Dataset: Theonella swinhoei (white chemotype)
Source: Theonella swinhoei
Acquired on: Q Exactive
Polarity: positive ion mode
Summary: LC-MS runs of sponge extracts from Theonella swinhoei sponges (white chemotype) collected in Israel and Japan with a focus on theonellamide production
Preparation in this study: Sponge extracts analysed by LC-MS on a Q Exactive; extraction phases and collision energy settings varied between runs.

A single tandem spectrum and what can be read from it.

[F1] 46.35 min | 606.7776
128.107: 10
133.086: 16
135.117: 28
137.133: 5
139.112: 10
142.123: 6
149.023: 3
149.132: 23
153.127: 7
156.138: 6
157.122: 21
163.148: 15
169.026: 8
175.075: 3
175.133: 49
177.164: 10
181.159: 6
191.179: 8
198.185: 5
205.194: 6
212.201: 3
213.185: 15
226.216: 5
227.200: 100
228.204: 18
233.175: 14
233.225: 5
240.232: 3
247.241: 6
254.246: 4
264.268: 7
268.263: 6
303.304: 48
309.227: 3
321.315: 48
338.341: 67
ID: Small ions: 137.133 C10H17+, 128.107 C7H14NO+.
